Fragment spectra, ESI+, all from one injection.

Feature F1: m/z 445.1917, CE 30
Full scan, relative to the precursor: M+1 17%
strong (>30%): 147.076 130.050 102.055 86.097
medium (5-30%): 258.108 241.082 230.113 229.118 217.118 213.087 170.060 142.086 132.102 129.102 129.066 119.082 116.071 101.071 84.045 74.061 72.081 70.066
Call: Likely magnesium adduct ion: MgC16H36NO9Cl+. Confidence 0.55. It comes off at 368 s.

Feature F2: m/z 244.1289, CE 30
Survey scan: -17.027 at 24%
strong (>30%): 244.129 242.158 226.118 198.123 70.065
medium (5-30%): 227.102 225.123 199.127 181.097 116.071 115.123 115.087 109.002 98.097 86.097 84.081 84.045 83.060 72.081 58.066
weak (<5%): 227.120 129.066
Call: C10H18N3O4+; most likely C10H17N3O4 as [M+H]+. No structure assigned. Likely class: Carboxylic acids and derivatives. Confidence 0.85. It comes off at 360 s.
Fragment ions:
  m/z 58.066 C3H8N+
  m/z 70.065 C4H8N+
  m/z 72.081 C4H10N+
  m/z 83.060 C4H7N2+
  m/z 84.045 C4H6NO+
  m/z 84.081 C5H10N+
  m/z 86.097 C5H12N+
  m/z 98.097 C6H12N+
  m/z 115.087 C5H11N2O+
  m/z 115.123 C6H15N2+
  m/z 116.071 C5H10NO2+
  m/z 129.066 C5H9N2O2+
  m/z 181.097 C9H13N2O2+ loss of CH5NO2
  m/z 198.123 C9H16N3O2+ loss of CH2O2
  m/z 226.118 C10H16N3O3+ loss of H2O
  m/z 227.102 C10H15N2O4+ loss of NH3
  m/z 244.129 C10H18N3O4+ precursor

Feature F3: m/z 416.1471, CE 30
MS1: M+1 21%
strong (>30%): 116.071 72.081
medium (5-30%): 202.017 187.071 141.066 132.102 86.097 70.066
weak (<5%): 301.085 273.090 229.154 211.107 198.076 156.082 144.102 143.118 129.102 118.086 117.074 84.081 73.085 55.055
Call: Small ions: 141.066 C6H9N2O2+, 116.071 C5H10NO2+, 86.097 C5H12N+, 72.081 C4H10N+, 70.066 C4H8N+. No formula scored well. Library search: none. It comes off at 372 s.

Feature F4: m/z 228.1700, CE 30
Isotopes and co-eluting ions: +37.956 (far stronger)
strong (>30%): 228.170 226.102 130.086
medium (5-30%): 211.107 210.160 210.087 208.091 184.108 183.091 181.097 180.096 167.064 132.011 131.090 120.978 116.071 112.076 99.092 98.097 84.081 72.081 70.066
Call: Mass differences fit H2O to 210.160. Small ions: 116.071 C5H10NO2+, 99.092 C5H11N2+, 98.097 C6H12N+, 84.081 C5H10N+, 72.081 C4H10N+, 70.066 C4H8N+. No formula scored well. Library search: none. It comes off at 359 s.

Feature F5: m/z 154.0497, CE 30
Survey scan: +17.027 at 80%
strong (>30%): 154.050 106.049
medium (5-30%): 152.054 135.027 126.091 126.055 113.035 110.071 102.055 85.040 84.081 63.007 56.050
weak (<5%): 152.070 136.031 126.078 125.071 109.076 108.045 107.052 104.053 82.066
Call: Ion formula probably C7H8NO3+. It comes off at 372 s.

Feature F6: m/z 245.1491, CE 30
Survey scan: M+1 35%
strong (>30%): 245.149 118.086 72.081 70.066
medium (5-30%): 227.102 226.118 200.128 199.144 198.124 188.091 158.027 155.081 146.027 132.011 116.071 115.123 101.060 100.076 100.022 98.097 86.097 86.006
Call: Mass differences fit CH3NO to 200.128, CH2O2 to 199.144. Small ions: 118.086 C5H12NO2+, 116.071 C5H10NO2+, 115.123 C6H15N2+, 100.076 C5H10NO+, 98.097 C6H12N+, 86.097 C5H12N+, 72.081 C4H10N+, 70.066 C4H8N+. No formula scored well. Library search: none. It comes off at 372 s.

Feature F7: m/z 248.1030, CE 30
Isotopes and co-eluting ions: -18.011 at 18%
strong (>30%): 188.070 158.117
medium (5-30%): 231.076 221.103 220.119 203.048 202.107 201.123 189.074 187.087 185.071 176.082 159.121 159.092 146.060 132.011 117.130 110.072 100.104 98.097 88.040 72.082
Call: [M+H]+ of C12H13N3O3; probably 2-(carbamoylamino)-3-(1H-indol-3-yl)propanoic acid, NC(=O)NC(Cc1c[nH]c2ccccc12)C(=O)O or a near isomer. Likely class: Carboxylic acids and derivatives. Confidence 0.73. It comes off at 368 s.
Ranked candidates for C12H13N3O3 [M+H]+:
  2-(carbamoylamino)-3-(1H-indol-3-yl)propanoic acid, NC(=O)NC(Cc1c[nH]c2ccccc12)C(=O)O (43%)
  not listed (57%)
Fragment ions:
  m/z 72.082 C4H10N+
  m/z 88.040 C3H6NO2+
  m/z 110.072 C5H8N3+
  m/z 146.060 C9H8NO+
  m/z 159.092 C10H11N2+ loss of C2H3NO3
  m/z 176.082 C9H10N3O+ loss of C3H4O2
  m/z 185.071 C11H9N2O+ loss of CH5NO2
  m/z 187.087 C11H11N2O+ loss of CH3NO2
  m/z 188.070 C11H10NO2+ loss of CH4N2O
  m/z 231.076 C12H11N2O3+ loss of NH3

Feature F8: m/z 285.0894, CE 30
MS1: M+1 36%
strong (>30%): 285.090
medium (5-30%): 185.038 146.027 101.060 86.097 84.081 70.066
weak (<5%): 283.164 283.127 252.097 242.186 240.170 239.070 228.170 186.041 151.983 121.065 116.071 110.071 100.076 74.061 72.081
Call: Small ions: 116.071 C5H10NO2+, 101.060 C5H9O2+, 86.097 C5H12N+, 84.081 C5H10N+, 74.061 C3H8NO+, 72.081 C4H10N+, 70.066 C4H8N+. No formula scored well. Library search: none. It comes off at 360 s.

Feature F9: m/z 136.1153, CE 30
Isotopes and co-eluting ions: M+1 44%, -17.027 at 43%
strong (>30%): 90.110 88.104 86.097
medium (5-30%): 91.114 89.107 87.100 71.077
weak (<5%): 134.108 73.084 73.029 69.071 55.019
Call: Mass differences fit CH2O2 to 90.110. No formula scored well. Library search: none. It comes off at 362 s.

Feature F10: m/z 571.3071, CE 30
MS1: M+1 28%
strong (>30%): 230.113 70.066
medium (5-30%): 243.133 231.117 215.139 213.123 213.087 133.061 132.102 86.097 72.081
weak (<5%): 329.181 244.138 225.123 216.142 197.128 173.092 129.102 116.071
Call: Small ions: 86.097 C5H12N+, 72.081 C4H10N+, 70.066 C4H8N+. No formula scored well. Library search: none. It comes off at 359 s.

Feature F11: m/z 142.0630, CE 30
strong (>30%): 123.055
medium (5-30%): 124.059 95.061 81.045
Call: Ion formula probably C8H9NNa+. This ion alone may not settle the call. Some main peaks are unassigned, so the spectrum may be mixed. The spectrum may be mixed. It comes off at 369 s.

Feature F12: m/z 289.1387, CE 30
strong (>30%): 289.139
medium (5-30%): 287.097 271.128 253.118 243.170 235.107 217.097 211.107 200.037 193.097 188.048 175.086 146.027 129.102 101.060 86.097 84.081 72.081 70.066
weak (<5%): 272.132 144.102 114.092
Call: Ion formula probably C12H21N2O6+. The call may need more than this one scan. Confidence 0.62. It comes off at 359 s.
Fragment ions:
  m/z 70.066 C4H8N+
  m/z 72.081 C4H10N+
  m/z 84.081 C5H10N+
  m/z 86.097 C5H12N+
  m/z 101.060 C5H9O2+
  m/z 114.092 C6H12NO+
  m/z 129.102 C6H13N2O+
  m/z 144.102 C7H14NO2+
  m/z 175.086 C10H11N2O+
  m/z 188.048 C11H8O3+•
  m/z 193.097 C10H13N2O2+ loss of C2H8O4
  m/z 211.107 C10H15N2O3+ loss of C2H6O3
  m/z 217.097 C12H13N2O2+ loss of H8O4
  m/z 235.107 C12H15N2O3+ loss of 3 H2O
  m/z 253.118 C12H17N2O4+ loss of 2 H2O
  m/z 271.128 C12H19N2O5+ loss of H2O
  m/z 289.139 C12H21N2O6+ precursor

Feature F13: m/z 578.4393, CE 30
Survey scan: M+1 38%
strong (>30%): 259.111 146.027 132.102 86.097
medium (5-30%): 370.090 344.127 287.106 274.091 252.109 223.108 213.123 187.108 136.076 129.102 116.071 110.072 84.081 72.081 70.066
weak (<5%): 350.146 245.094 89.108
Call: Small ions: 116.071 C5H10NO2+, 86.097 C5H12N+, 84.081 C5H10N+, 72.081 C4H10N+, 70.066 C4H8N+. No formula scored well. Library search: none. It comes off at 360 s.

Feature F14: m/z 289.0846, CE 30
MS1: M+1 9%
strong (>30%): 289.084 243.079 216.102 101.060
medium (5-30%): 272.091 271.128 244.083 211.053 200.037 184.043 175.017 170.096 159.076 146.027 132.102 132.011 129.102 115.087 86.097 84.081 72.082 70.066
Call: Ion formula probably C11H17N2O5S+. Confidence 0.65. It comes off at 368 s.
Fragment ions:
  m/z 72.082 C4H10N+
  m/z 84.081 C5H10N+
  m/z 86.097 C5H12N+
  m/z 101.060 C5H9O2+
  m/z 115.087 C5H11N2O+
  m/z 129.102 C6H13N2O+
  m/z 132.011 C4H6NO2S+
  m/z 132.102 C6H14NO2+
  m/z 146.027 C5H8NO2S+
  m/z 159.076 C6H11N2O3+
  m/z 175.017 C5H7N2O3S+
  m/z 184.043 C8H10NO2S+
  m/z 200.037 C8H10NO3S+ loss of C3H7NO2
  m/z 211.053 C9H11N2O2S+ loss of C2H6O3
  m/z 243.079 C10H15N2O3S+ loss of CH2O2
  m/z 289.084 C11H17N2O5S+ precursor

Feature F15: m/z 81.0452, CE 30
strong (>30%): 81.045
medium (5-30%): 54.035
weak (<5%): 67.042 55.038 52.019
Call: C4H5N2+; most likely C4H4N2 as [M+H]+. No structure assigned. Confidence 0.88. It comes off at 370 s.
Ranked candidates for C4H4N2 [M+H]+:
  Pyrimidine, c1cncnc1 (5%)
  Pyrazine, c1cnccn1 (5%)
  Pyridazine, c1ccnnc1 (5%)
  not listed (85%)
Fragment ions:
  m/z 52.019 C3H2N+ loss of CH3N
  m/z 54.035 C3H4N+ loss of HCN
  m/z 81.045 C4H5N2+ precursor

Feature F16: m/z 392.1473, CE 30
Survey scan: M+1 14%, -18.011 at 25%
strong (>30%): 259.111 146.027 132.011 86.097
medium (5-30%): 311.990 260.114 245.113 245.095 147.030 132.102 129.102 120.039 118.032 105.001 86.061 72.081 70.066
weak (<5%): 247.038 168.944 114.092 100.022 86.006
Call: Ion formula probably C15H26N3O7S+. Confidence 0.51. It comes off at 366 s.
Fragment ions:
  m/z 70.066 C4H8N+
  m/z 72.081 C4H10N+
  m/z 86.061 C4H8NO+
  m/z 86.097 C5H12N+
  m/z 105.001 C3H5O2S+
  m/z 114.092 C6H12NO+
  m/z 118.032 C4H8NOS+
  m/z 129.102 C6H13N2O+
  m/z 132.011 C4H6NO2S+
  m/z 132.102 C6H14NO2+
  m/z 146.027 C5H8NO2S+
  m/z 168.944 C2HO7S+
  m/z 245.095 C10H17N2O3S+
  m/z 245.113 C10H17N2O5+
  m/z 247.038 C8H11N2O5S+
  m/z 259.111 C11H19N2O3S+

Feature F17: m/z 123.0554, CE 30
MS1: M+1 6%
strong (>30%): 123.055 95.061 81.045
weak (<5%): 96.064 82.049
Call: C6H7N2O+; most likely C6H6N2O as [M+H]+. No structure assigned. Confidence 0.87. It comes off at 367 s.
Ranked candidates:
  2-Acetylpyrazine, CC(=O)c1cnccn1 as [M+H]+ (30%)
  imidazole propionate, O=C(O)CCc1c[nH]cn1 as [M+H-H2O]+ (7%)
  not listed (63%)
Fragment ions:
  m/z 81.045 C4H5N2+ loss of C2H2O
  m/z 95.061 C5H7N2+ loss of CO
  m/z 123.055 C6H7N2O+ precursor

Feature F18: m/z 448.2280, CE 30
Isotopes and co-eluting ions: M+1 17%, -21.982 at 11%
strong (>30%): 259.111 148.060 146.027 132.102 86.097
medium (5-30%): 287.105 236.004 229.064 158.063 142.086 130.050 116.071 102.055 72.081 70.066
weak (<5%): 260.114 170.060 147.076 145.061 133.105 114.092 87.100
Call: Small ions: 130.050 C5H8NO3+, 116.071 C5H10NO2+, 102.055 C4H8NO2+, 86.097 C5H12N+, 72.081 C4H10N+, 70.066 C4H8N+. Formula candidates: C20H38N3O4S2+ (100% of fragment height). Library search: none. It comes off at 366 s.

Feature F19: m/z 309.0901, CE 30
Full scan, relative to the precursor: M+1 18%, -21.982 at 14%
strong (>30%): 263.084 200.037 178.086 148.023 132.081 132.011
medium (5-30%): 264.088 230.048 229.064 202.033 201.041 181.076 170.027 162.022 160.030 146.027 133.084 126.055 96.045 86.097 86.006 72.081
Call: Mass differences fit CH2O2 to 263.084. Formula candidates: C14H17N2O4S+ (92% of fragment height). Top candidate: [M+H]+ of C14H16N2O4S. If C14H17N2O4S+: main product ions: 263.084 C13H15N2O2S+, 230.048 C9H12NO4S+, 229.064 C9H13N2O3S+, 202.033 C11H8NOS+, 200.037 C8H10NO3S+, 181.076 C12H9N2+, 178.086 C10H12NO2+, 170.027 C7H8NO2S+, 162.022 C5H8NO3S+, 148.023 C8H6NS+, 146.027 C5H8NO2S+, 132.081 C9H10N+, 132.011 C4H6NO2S+, 126.055 C6H8NO2+, 96.045 C5H6NO+, 86.097 C5H12N+, 86.006 C3H4NS+, 72.081 C4H10N+. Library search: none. It comes off at 365 s.

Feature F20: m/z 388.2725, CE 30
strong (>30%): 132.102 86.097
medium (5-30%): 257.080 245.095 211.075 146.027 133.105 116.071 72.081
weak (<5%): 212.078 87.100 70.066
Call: Small ions: 116.071 C5H10NO2+, 86.097 C5H12N+, 72.081 C4H10N+. No formula scored well. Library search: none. It comes off at 363 s.

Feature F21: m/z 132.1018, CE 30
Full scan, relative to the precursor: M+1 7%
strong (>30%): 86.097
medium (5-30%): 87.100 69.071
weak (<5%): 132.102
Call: [M+H]+ of C6H13NO2; probably Isoleucine, CCC(C)C(N)C(=O)O or a near isomer. Likely class: Carboxylic acids and derivatives. Confidence 0.71. It comes off at 358 s.
Ranked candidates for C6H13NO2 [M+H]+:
  Isoleucine, CCC(C)C(N)C(=O)O (71%)
  not listed (29%)
Fragment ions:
  m/z 69.071 C5H9+ loss of CH5NO2
  m/z 86.097 C5H12N+ loss of CH2O2
  m/z 132.102 C6H14NO2+ precursor

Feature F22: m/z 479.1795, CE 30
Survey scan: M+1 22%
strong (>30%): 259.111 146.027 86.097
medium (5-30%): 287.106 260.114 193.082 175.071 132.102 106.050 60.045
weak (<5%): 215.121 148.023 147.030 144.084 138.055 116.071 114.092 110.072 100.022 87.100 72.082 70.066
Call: Small ions: 106.050 C3H8NO3+, 86.097 C5H12N+, 60.045 C2H6NO+. No formula scored well. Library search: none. It comes off at 367 s.

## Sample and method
Source: Mus musculus gut microbiota
Acquired on: Thermo Q Exactive Orbitrap
Sample: dose: 4 g/L; method: HILIC positive mode; treatment: 13C-cellulose; time: 24 h; material: culture medium of fecal microbiota; matrix: Media
Data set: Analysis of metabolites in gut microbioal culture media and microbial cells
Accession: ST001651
